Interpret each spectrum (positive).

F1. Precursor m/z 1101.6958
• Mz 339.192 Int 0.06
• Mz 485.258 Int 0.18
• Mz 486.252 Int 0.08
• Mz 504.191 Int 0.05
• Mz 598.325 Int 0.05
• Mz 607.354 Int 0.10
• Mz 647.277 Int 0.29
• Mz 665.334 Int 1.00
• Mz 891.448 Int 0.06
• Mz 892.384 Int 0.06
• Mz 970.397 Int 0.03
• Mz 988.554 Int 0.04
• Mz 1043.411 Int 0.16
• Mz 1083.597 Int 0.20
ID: [M+H]+ of C60H92N8O11; a weak lead is Aureobasidin A, CCC(C)C1NC(=O)C2CCCN2C(=O)C(Cc2ccccc2)N(C)C(=O)C(Cc2ccccc2)NC(=O)C(C(C)C)N(C)C(=O)C(C(C)CC)OC(=O)C(C(C)(C)O)N(C)C(=O)C(CC(C)C)NC(=O)C(C(C)C)N(C)C1=O or something close to it. Class: Peptidomimetics. A better scan would help confirm this. Estimated probability 0.52. RT = 38.5 min CE 35.
Possible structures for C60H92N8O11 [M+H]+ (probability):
- Aureobasidin A, CCC(C)C1NC(=O)C2CCCN2C(=O)C(Cc2ccccc2)N(C)C(=O)C(Cc2ccccc2)NC(=O)C(C(C)C)N(C)C(=O)C(C(C)CC)OC(=O)C(C(C)(C)O)N(C)C(=O)C(CC(C)C)NC(=O)C(C(C)C)N(C)C1=O, p=0.52
- CCC(C)C1OC(=O)C(C(C)(C)O)N(C)C(=O)C(CC(C)C)NC(=O)C(C(C)C)N(C)C(=O)C(CC(C)C)NC(=O)C2CCCN2C(=O)C(Cc2ccccc2)N(C)C(=O)C(Cc2ccccc2)NC(=O)C(C(C)C)N(C)C1=O, p=0.09
- CCC(C)C1NC(=O)C2CCCN2C(=O)C(Cc2ccccc2)N(C)C(=O)C(Cc2ccccc2)NC(=O)C(C(C)C)N(C)C(=O)C(C(C)CC)OC(=O)C(C(O)CC)N(C)C(=O)C(CC(C)C)NC(=O)C(C(C)C)N(C)C1=O, p=0.04
- CCC(C)C1N=C(O)C2CCCN2C(=O)C(C(O)c2ccccc2)N(C)C(=O)C(Cc2ccccc2)N=C(O)C(C(C)C)N(C)C(=O)C(C(C)CC)OC(=O)C(C(C)C)N(C)C(=O)C(CC(C)C)N=C(O)C(C(C)C)N(C)C1=O, p=0.04
- CCC(C)C1NC(=O)C2CCCN2C(=O)C(Cc2ccccc2)N(C)C(=O)C(Cc2ccccc2)NC(=O)C(C(C)C)N(C)C(=O)C(C(C)CC)OC(=O)C(C(C)CO)N(C)C(=O)C(CC(C)C)NC(=O)C(C(C)C)N(C)C1=O, p=0.03
- something else, p=0.28

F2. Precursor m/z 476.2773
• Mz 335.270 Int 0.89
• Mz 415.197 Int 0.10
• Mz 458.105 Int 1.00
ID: Ion formula probably C23H43NO7P+. A better scan would help confirm this. Much of the strong signal is not assigned to this ion. RT = 38.1 min CE 35.

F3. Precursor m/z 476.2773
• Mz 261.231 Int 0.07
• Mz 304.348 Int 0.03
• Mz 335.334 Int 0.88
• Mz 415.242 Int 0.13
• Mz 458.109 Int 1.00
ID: Ion formula probably C23H43NO7P+. A better scan would help confirm this. Much of the strong signal is not assigned to this ion. RT = 38.1 min CE 35.

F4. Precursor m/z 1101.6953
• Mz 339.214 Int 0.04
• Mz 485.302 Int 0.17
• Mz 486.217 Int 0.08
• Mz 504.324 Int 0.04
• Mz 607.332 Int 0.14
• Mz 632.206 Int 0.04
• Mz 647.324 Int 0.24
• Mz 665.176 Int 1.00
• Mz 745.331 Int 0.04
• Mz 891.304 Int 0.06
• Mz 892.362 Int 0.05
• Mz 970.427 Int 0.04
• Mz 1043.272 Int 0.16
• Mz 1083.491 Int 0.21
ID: Ion formula probably C60H93N8O11+. Much of the strong signal is not assigned to this ion. RT = 38.2 min CE 35.

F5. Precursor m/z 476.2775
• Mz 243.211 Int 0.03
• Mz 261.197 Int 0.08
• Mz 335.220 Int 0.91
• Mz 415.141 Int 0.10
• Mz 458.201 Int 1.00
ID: Ion formula probably C23H43NO7P+. A better scan would help confirm this. Much of the strong signal is not assigned to this ion. RT = 37.9 min CE 35.

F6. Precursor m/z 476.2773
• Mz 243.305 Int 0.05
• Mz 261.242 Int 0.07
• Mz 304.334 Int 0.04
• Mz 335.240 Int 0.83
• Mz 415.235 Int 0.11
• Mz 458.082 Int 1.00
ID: Ion formula probably C23H43NO7P+. A better scan would help confirm this. Much of the strong signal is not assigned to this ion. RT = 38.1 min CE 35.

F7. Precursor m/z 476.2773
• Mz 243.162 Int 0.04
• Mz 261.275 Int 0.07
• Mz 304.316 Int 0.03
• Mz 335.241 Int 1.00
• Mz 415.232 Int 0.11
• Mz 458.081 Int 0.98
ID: Ion formula probably C23H43NO7P+. A better scan would help confirm this. Much of the strong signal is not assigned to this ion. RT = 38.0 min CE 35.

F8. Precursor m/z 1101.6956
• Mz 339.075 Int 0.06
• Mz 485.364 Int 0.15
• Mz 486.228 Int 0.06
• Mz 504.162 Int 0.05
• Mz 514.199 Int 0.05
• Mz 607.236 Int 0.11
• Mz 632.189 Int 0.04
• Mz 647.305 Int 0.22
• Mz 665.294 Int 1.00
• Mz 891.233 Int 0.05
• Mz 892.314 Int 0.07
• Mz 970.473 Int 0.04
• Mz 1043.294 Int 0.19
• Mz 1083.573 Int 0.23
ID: [M+H]+ of C60H92N8O11; a weak lead is Aureobasidin A, CCC(C)C1NC(=O)C2CCCN2C(=O)C(Cc2ccccc2)N(C)C(=O)C(Cc2ccccc2)NC(=O)C(C(C)C)N(C)C(=O)C(C(C)CC)OC(=O)C(C(C)(C)O)N(C)C(=O)C(CC(C)C)NC(=O)C(C(C)C)N(C)C1=O or something close to it. Estimated probability 0.52. RT = 38.3 min CE 35.
Fragment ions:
- m/z 632.189 C32H30N3O11+
Possible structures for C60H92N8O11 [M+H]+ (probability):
- Aureobasidin A, CCC(C)C1NC(=O)C2CCCN2C(=O)C(Cc2ccccc2)N(C)C(=O)C(Cc2ccccc2)NC(=O)C(C(C)C)N(C)C(=O)C(C(C)CC)OC(=O)C(C(C)(C)O)N(C)C(=O)C(CC(C)C)NC(=O)C(C(C)C)N(C)C1=O, p=0.32
- something else, p=0.68

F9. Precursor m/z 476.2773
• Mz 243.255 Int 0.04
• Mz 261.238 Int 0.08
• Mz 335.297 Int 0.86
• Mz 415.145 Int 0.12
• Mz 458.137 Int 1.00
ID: Ion formula probably C23H43NO7P+. A better scan would help confirm this. Much of the strong signal is not assigned to this ion. RT = 38.0 min CE 35.

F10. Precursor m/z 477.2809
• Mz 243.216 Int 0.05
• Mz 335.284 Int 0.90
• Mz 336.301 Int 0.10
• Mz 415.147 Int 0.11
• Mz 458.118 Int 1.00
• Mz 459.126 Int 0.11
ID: Ion formula probably C23H43NO7P+. What was isolated is the M+1 isotope of that ion. RT = 38.1 min CE 35.

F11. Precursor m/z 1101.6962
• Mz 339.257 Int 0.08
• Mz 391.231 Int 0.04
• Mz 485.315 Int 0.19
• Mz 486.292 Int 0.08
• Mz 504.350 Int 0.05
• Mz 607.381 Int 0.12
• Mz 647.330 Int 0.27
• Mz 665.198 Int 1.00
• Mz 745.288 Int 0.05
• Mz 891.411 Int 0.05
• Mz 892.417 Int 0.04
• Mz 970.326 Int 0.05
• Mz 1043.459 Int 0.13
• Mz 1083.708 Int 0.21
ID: [M+H]+ of C60H92N8O11; a weak lead is Aureobasidin A, CCC(C)C1NC(=O)C2CCCN2C(=O)C(Cc2ccccc2)N(C)C(=O)C(Cc2ccccc2)NC(=O)C(C(C)C)N(C)C(=O)C(C(C)CC)OC(=O)C(C(C)(C)O)N(C)C(=O)C(CC(C)C)NC(=O)C(C(C)C)N(C)C1=O or something close to it. Estimated probability 0.56. RT = 38.2 min CE 35.
Fragment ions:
- m/z 665.198 C29H29N8O11+
Possible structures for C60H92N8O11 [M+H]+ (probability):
- Aureobasidin A, CCC(C)C1NC(=O)C2CCCN2C(=O)C(Cc2ccccc2)N(C)C(=O)C(Cc2ccccc2)NC(=O)C(C(C)C)N(C)C(=O)C(C(C)CC)OC(=O)C(C(C)(C)O)N(C)C(=O)C(CC(C)C)NC(=O)C(C(C)C)N(C)C1=O, p=0.56
- something else, p=0.44

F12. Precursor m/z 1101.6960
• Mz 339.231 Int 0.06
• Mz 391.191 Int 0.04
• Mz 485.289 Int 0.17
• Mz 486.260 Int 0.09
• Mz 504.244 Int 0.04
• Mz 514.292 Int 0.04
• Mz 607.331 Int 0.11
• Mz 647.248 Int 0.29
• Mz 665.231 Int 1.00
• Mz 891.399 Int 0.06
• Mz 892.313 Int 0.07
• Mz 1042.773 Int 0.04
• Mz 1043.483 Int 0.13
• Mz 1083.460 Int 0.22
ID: [M+H]+ of C60H92N8O11; a weak lead is Aureobasidin A, CCC(C)C1NC(=O)C2CCCN2C(=O)C(Cc2ccccc2)N(C)C(=O)C(Cc2ccccc2)NC(=O)C(C(C)C)N(C)C(=O)C(C(C)CC)OC(=O)C(C(C)(C)O)N(C)C(=O)C(CC(C)C)NC(=O)C(C(C)C)N(C)C1=O or something close to it. Estimated probability 0.56. RT = 37.9 min CE 35.
Fragment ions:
- m/z 665.231 C30H33N8O10+
Possible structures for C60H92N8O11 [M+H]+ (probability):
- Aureobasidin A, CCC(C)C1NC(=O)C2CCCN2C(=O)C(Cc2ccccc2)N(C)C(=O)C(Cc2ccccc2)NC(=O)C(C(C)C)N(C)C(=O)C(C(C)CC)OC(=O)C(C(C)(C)O)N(C)C(=O)C(CC(C)C)NC(=O)C(C(C)C)N(C)C1=O, p=0.56
- something else, p=0.44

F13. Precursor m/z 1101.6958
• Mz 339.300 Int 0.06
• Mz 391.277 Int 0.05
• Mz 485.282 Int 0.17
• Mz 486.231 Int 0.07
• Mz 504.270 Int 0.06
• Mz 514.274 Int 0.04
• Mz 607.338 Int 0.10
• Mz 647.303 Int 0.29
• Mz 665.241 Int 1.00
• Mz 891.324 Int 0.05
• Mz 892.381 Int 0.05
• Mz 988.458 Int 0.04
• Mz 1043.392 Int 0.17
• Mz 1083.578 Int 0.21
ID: [M+H]+ of C60H92N8O11; a weak lead is Aureobasidin A, CCC(C)C1NC(=O)C2CCCN2C(=O)C(Cc2ccccc2)N(C)C(=O)C(Cc2ccccc2)NC(=O)C(C(C)C)N(C)C(=O)C(C(C)CC)OC(=O)C(C(C)(C)O)N(C)C(=O)C(CC(C)C)NC(=O)C(C(C)C)N(C)C1=O or something close to it. Estimated probability 0.56. RT = 38.1 min CE 35.
Fragment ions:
- m/z 665.241 C33H37N4O11+

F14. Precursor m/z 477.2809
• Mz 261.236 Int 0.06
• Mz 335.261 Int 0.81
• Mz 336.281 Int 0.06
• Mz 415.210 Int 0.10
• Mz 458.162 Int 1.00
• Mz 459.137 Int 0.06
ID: Ion formula probably C23H43NO7P+. What was isolated is the M+1 isotope of that ion. RT = 38.1 min CE 35.

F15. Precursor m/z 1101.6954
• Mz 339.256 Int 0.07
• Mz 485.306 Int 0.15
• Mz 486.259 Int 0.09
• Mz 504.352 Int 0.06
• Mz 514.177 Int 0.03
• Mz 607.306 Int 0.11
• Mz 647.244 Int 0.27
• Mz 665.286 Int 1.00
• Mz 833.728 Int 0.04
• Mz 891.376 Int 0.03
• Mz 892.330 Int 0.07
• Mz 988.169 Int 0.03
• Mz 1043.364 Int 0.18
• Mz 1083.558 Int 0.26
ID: [M+H]+ of C60H92N8O11; a weak lead is Aureobasidin A, CCC(C)C1NC(=O)C2CCCN2C(=O)C(Cc2ccccc2)N(C)C(=O)C(Cc2ccccc2)NC(=O)C(C(C)C)N(C)C(=O)C(C(C)CC)OC(=O)C(C(C)(C)O)N(C)C(=O)C(CC(C)C)NC(=O)C(C(C)C)N(C)C1=O or something close to it. Estimated probability 0.56. RT = 38.3 min CE 35.
Fragment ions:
- m/z 339.256 C21H31N4+
Possible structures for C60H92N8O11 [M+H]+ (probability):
- Aureobasidin A, CCC(C)C1NC(=O)C2CCCN2C(=O)C(Cc2ccccc2)N(C)C(=O)C(Cc2ccccc2)NC(=O)C(C(C)C)N(C)C(=O)C(C(C)CC)OC(=O)C(C(C)(C)O)N(C)C(=O)C(CC(C)C)NC(=O)C(C(C)C)N(C)C1=O, p=0.56
- something else, p=0.44

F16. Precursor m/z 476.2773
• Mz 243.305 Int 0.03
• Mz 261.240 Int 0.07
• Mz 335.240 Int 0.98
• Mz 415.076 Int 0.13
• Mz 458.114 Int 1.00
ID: Ion formula probably C23H43NO7P+. A better scan would help confirm this. Much of the strong signal is not assigned to this ion. RT = 38.0 min CE 35.

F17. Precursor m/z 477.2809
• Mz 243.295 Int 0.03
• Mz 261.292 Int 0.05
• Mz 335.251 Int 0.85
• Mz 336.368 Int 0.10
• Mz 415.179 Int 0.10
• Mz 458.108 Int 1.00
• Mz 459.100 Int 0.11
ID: Ion formula probably C23H43NO7P+. What was isolated is the M+1 isotope of that ion. RT = 38.0 min CE 35.

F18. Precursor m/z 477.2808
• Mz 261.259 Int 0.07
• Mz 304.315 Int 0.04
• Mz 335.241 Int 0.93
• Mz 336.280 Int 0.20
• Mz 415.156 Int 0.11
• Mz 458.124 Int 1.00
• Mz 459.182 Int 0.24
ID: Ion formula probably C23H43NO7P+. What was isolated is the M+1 isotope of that ion. RT = 38.0 min CE 35.

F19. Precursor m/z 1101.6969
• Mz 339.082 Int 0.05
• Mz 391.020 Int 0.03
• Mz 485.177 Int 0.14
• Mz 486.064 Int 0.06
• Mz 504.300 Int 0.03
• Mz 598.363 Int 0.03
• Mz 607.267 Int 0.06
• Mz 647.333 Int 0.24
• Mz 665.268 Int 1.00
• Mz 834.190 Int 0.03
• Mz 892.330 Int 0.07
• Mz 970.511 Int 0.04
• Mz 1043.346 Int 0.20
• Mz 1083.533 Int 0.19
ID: [M+H]+ of C60H92N8O11; a weak lead is Aureobasidin A, CCC(C)C1NC(=O)C2CCCN2C(=O)C(Cc2ccccc2)N(C)C(=O)C(Cc2ccccc2)NC(=O)C(C(C)C)N(C)C(=O)C(C(C)CC)OC(=O)C(C(C)(C)O)N(C)C(=O)C(CC(C)C)NC(=O)C(C(C)C)N(C)C1=O or something close to it. Class: Peptidomimetics. A better scan would help confirm this. Estimated probability 0.52. RT = 38.3 min CE 35.
Possible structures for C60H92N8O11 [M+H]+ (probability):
- Aureobasidin A, CCC(C)C1NC(=O)C2CCCN2C(=O)C(Cc2ccccc2)N(C)C(=O)C(Cc2ccccc2)NC(=O)C(C(C)C)N(C)C(=O)C(C(C)CC)OC(=O)C(C(C)(C)O)N(C)C(=O)C(CC(C)C)NC(=O)C(C(C)C)N(C)C1=O, p=0.52
- CCC(C)C1OC(=O)C(C(C)(C)O)N(C)C(=O)C(CC(C)C)NC(=O)C(C(C)C)N(C)C(=O)C(CC(C)C)NC(=O)C2CCCN2C(=O)C(Cc2ccccc2)N(C)C(=O)C(Cc2ccccc2)NC(=O)C(C(C)C)N(C)C1=O, p=0.09
- CCC(C)C1NC(=O)C2CCCN2C(=O)C(Cc2ccccc2)N(C)C(=O)C(Cc2ccccc2)NC(=O)C(C(C)C)N(C)C(=O)C(C(C)CC)OC(=O)C(C(O)CC)N(C)C(=O)C(CC(C)C)NC(=O)C(C(C)C)N(C)C1=O, p=0.04
- CCC(C)C1N=C(O)C2CCCN2C(=O)C(C(O)c2ccccc2)N(C)C(=O)C(Cc2ccccc2)N=C(O)C(C(C)C)N(C)C(=O)C(C(C)CC)OC(=O)C(C(C)C)N(C)C(=O)C(CC(C)C)N=C(O)C(C(C)C)N(C)C1=O, p=0.04
- CCC(C)C1NC(=O)C2CCCN2C(=O)C(Cc2ccccc2)N(C)C(=O)C(Cc2ccccc2)NC(=O)C(C(C)C)N(C)C(=O)C(C(C)CC)OC(=O)C(C(C)CO)N(C)C(=O)C(CC(C)C)NC(=O)C(C(C)C)N(C)C1=O, p=0.03
- something else, p=0.28

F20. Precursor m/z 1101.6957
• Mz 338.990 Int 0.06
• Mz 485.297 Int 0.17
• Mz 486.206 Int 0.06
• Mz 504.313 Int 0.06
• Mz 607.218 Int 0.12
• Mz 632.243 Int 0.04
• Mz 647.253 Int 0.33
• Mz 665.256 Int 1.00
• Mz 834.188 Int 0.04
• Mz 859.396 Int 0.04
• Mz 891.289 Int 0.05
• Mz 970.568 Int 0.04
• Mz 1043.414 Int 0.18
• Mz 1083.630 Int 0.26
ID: [M+H]+ of C60H92N8O11; a weak lead is Aureobasidin A, CCC(C)C1NC(=O)C2CCCN2C(=O)C(Cc2ccccc2)N(C)C(=O)C(Cc2ccccc2)NC(=O)C(C(C)C)N(C)C(=O)C(C(C)CC)OC(=O)C(C(C)(C)O)N(C)C(=O)C(CC(C)C)NC(=O)C(C(C)C)N(C)C1=O or something close to it. Class: Peptidomimetics. A better scan would help confirm this. Estimated probability 0.52. RT = 38.4 min CE 35.
Fragment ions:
- m/z 665.256 C32H37N6O10+
- m/z 970.568 C53H76N7O10+
Possible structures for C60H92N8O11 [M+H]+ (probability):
- Aureobasidin A, CCC(C)C1NC(=O)C2CCCN2C(=O)C(Cc2ccccc2)N(C)C(=O)C(Cc2ccccc2)NC(=O)C(C(C)C)N(C)C(=O)C(C(C)CC)OC(=O)C(C(C)(C)O)N(C)C(=O)C(CC(C)C)NC(=O)C(C(C)C)N(C)C1=O, p=0.52
- CCC(C)C1OC(=O)C(C(C)(C)O)N(C)C(=O)C(CC(C)C)NC(=O)C(C(C)C)N(C)C(=O)C(CC(C)C)NC(=O)C2CCCN2C(=O)C(Cc2ccccc2)N(C)C(=O)C(Cc2ccccc2)NC(=O)C(C(C)C)N(C)C1=O, p=0.09
- CCC(C)C1NC(=O)C2CCCN2C(=O)C(Cc2ccccc2)N(C)C(=O)C(Cc2ccccc2)NC(=O)C(C(C)C)N(C)C(=O)C(C(C)CC)OC(=O)C(C(O)CC)N(C)C(=O)C(CC(C)C)NC(=O)C(C(C)C)N(C)C1=O, p=0.04
- CCC(C)C1N=C(O)C2CCCN2C(=O)C(C(O)c2ccccc2)N(C)C(=O)C(Cc2ccccc2)N=C(O)C(C(C)C)N(C)C(=O)C(C(C)CC)OC(=O)C(C(C)C)N(C)C(=O)C(CC(C)C)N=C(O)C(C(C)C)N(C)C1=O, p=0.04
- CCC(C)C1NC(=O)C2CCCN2C(=O)C(Cc2ccccc2)N(C)C(=O)C(Cc2ccccc2)NC(=O)C(C(C)C)N(C)C(=O)C(C(C)CC)OC(=O)C(C(C)CO)N(C)C(=O)C(CC(C)C)NC(=O)C(C(C)C)N(C)C1=O, p=0.03
- something else, p=0.28

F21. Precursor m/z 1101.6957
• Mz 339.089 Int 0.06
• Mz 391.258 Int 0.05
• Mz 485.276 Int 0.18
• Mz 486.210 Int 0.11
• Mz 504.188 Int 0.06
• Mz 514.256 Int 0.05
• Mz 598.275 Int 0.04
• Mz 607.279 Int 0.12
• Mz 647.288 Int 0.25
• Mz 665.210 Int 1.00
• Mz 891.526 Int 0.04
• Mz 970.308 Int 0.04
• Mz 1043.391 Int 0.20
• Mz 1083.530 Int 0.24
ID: Ion formula probably C60H93N8O11+. Estimated probability 0.66. RT = 38.0 min CE 35.
Possible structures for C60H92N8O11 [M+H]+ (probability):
- Aureobasidin A, CCC(C)C1NC(=O)C2CCCN2C(=O)C(Cc2ccccc2)N(C)C(=O)C(Cc2ccccc2)NC(=O)C(C(C)C)N(C)C(=O)C(C(C)CC)OC(=O)C(C(C)(C)O)N(C)C(=O)C(CC(C)C)NC(=O)C(C(C)C)N(C)C1=O, p=0.32
- something else, p=0.68

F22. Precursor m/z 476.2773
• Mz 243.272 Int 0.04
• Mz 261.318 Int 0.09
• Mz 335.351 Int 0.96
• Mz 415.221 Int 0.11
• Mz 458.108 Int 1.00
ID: Ion formula probably C23H43NO7P+. A better scan would help confirm this. Much of the strong signal is not assigned to this ion. RT = 38.2 min CE 35.

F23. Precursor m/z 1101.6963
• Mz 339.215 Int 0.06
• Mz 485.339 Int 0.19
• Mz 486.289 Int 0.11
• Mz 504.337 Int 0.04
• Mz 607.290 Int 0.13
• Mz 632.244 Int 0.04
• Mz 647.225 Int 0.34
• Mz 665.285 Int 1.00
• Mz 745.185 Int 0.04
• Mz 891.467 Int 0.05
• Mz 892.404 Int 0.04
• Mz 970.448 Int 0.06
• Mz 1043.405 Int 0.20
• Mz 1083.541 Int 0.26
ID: [M+H]+ of C60H92N8O11; a weak lead is Aureobasidin A, CCC(C)C1NC(=O)C2CCCN2C(=O)C(Cc2ccccc2)N(C)C(=O)C(Cc2ccccc2)NC(=O)C(C(C)C)N(C)C(=O)C(C(C)CC)OC(=O)C(C(C)(C)O)N(C)C(=O)C(CC(C)C)NC(=O)C(C(C)C)N(C)C1=O or something close to it. Class: Peptidomimetics. A better scan would help confirm this. Estimated probability 0.52. RT = 38.4 min CE 35.
Fragment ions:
- m/z 891.467 C45H63N8O11+
Possible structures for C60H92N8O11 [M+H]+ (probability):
- Aureobasidin A, CCC(C)C1NC(=O)C2CCCN2C(=O)C(Cc2ccccc2)N(C)C(=O)C(Cc2ccccc2)NC(=O)C(C(C)C)N(C)C(=O)C(C(C)CC)OC(=O)C(C(C)(C)O)N(C)C(=O)C(CC(C)C)NC(=O)C(C(C)C)N(C)C1=O, p=0.52
- CCC(C)C1OC(=O)C(C(C)(C)O)N(C)C(=O)C(CC(C)C)NC(=O)C(C(C)C)N(C)C(=O)C(CC(C)C)NC(=O)C2CCCN2C(=O)C(Cc2ccccc2)N(C)C(=O)C(Cc2ccccc2)NC(=O)C(C(C)C)N(C)C1=O, p=0.09
- CCC(C)C1NC(=O)C2CCCN2C(=O)C(Cc2ccccc2)N(C)C(=O)C(Cc2ccccc2)NC(=O)C(C(C)C)N(C)C(=O)C(C(C)CC)OC(=O)C(C(O)CC)N(C)C(=O)C(CC(C)C)NC(=O)C(C(C)C)N(C)C1=O, p=0.04
- CCC(C)C1N=C(O)C2CCCN2C(=O)C(C(O)c2ccccc2)N(C)C(=O)C(Cc2ccccc2)N=C(O)C(C(C)C)N(C)C(=O)C(C(C)CC)OC(=O)C(C(C)C)N(C)C(=O)C(CC(C)C)N=C(O)C(C(C)C)N(C)C1=O, p=0.04
- CCC(C)C1NC(=O)C2CCCN2C(=O)C(Cc2ccccc2)N(C)C(=O)C(Cc2ccccc2)NC(=O)C(C(C)C)N(C)C(=O)C(C(C)CC)OC(=O)C(C(C)CO)N(C)C(=O)C(CC(C)C)NC(=O)C(C(C)C)N(C)C1=O, p=0.03
- something else, p=0.28

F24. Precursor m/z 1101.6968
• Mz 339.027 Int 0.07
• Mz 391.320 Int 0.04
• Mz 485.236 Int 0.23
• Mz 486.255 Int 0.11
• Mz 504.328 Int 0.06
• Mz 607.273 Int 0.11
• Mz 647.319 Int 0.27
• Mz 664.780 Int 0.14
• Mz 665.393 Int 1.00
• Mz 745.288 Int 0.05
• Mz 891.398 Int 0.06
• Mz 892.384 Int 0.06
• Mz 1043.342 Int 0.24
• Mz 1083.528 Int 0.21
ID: [M+H]+ of C60H92N8O11; a weak lead is Aureobasidin A, CCC(C)C1NC(=O)C2CCCN2C(=O)C(Cc2ccccc2)N(C)C(=O)C(Cc2ccccc2)NC(=O)C(C(C)C)N(C)C(=O)C(C(C)CC)OC(=O)C(C(C)(C)O)N(C)C(=O)C(CC(C)C)NC(=O)C(C(C)C)N(C)C1=O or something close to it. Class: Peptidomimetics. Estimated probability 0.56. RT = 38.4 min CE 35.
Possible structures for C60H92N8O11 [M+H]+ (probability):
- Aureobasidin A, CCC(C)C1NC(=O)C2CCCN2C(=O)C(Cc2ccccc2)N(C)C(=O)C(Cc2ccccc2)NC(=O)C(C(C)C)N(C)C(=O)C(C(C)CC)OC(=O)C(C(C)(C)O)N(C)C(=O)C(CC(C)C)NC(=O)C(C(C)C)N(C)C1=O, p=0.56
- CCC(C)C1OC(=O)C(C(C)(C)O)N(C)C(=O)C(CC(C)C)NC(=O)C(C(C)C)N(C)C(=O)C(CC(C)C)NC(=O)C2CCCN2C(=O)C(Cc2ccccc2)N(C)C(=O)C(Cc2ccccc2)NC(=O)C(C(C)C)N(C)C1=O, p=0.11
- CCC(C)C1NC(=O)C2CCCN2C(=O)C(Cc2ccccc2)N(C)C(=O)C(Cc2ccccc2)NC(=O)C(C(C)C)N(C)C(=O)C(C(C)CC)OC(=O)C(C(O)CC)N(C)C(=O)C(CC(C)C)NC(=O)C(C(C)C)N(C)C1=O, p=0.05
- CCC(C)C1N=C(O)C2CCCN2C(=O)C(C(O)c2ccccc2)N(C)C(=O)C(Cc2ccccc2)N=C(O)C(C(C)C)N(C)C(=O)C(C(C)CC)OC(=O)C(C(C)C)N(C)C(=O)C(CC(C)C)N=C(O)C(C(C)C)N(C)C1=O, p=0.05
- CCC(C)C1NC(=O)C2CCCN2C(=O)C(Cc2ccccc2)N(C)C(=O)C(Cc2ccccc2)NC(=O)C(C(C)C)N(C)C(=O)C(C(C)CC)OC(=O)C(C(C)CO)N(C)C(=O)C(CC(C)C)NC(=O)C(C(C)C)N(C)C1=O, p=0.04
- something else, p=0.19

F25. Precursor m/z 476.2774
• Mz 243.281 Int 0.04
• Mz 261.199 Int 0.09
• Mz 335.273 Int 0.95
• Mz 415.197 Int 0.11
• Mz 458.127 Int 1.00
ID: Ion formula probably C23H43NO7P+. A better scan would help confirm this. Much of the strong signal is not assigned to this ion. RT = 38.1 min CE 35.

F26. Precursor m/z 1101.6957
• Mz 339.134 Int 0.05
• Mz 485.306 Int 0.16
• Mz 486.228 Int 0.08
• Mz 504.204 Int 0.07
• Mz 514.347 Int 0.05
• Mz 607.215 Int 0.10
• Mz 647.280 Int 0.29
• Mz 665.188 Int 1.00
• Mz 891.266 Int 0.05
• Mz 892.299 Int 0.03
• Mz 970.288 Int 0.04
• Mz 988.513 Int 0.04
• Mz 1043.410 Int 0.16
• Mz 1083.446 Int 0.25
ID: Ion formula probably C60H93N8O11+. A better scan would help confirm this. Much of the strong signal is not assigned to this ion. RT = 38.2 min CE 35.

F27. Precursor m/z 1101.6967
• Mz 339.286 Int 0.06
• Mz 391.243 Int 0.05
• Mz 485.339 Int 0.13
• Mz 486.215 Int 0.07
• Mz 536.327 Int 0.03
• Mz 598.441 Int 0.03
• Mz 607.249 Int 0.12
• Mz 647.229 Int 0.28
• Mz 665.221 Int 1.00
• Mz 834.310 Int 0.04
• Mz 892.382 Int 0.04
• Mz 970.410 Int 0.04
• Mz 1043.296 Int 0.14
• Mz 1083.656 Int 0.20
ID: [M+H]+ of C60H92N8O11; a weak lead is Aureobasidin A, CCC(C)C1NC(=O)C2CCCN2C(=O)C(Cc2ccccc2)N(C)C(=O)C(Cc2ccccc2)NC(=O)C(C(C)C)N(C)C(=O)C(C(C)CC)OC(=O)C(C(C)(C)O)N(C)C(=O)C(CC(C)C)NC(=O)C(C(C)C)N(C)C1=O or something close to it. Estimated probability 0.56. RT = 38.2 min CE 35.
Fragment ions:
- m/z 665.221 C31H33N6O11+

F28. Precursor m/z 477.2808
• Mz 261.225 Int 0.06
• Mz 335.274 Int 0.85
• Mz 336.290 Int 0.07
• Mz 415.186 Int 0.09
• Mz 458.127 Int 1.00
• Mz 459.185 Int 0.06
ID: Ion formula probably C23H43NO7P+. What was isolated is the M+1 isotope of that ion. RT = 38.1 min CE 35.

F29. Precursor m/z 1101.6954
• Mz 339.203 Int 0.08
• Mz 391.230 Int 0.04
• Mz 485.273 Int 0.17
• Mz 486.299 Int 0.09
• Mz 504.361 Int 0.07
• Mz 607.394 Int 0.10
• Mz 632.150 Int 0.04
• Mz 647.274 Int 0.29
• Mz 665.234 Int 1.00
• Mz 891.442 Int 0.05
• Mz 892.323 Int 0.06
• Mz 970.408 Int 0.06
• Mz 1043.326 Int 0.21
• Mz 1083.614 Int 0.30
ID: [M+H]+ of C60H92N8O11; a weak lead is Aureobasidin A, CCC(C)C1NC(=O)C2CCCN2C(=O)C(Cc2ccccc2)N(C)C(=O)C(Cc2ccccc2)NC(=O)C(C(C)C)N(C)C(=O)C(C(C)CC)OC(=O)C(C(C)(C)O)N(C)C(=O)C(CC(C)C)NC(=O)C(C(C)C)N(C)C1=O or something close to it. Estimated probability 0.56. RT = 37.8 min CE 35.
Fragment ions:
- m/z 665.234 C30H33N8O10+

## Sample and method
Study organism: Spinacia oleracea
Mass spectrometer: LTQ-FT (Thermo Fisher Scientific)
Sample: tissue: leaf; organism: Spinacia oleracea; treatment: no film
Accession: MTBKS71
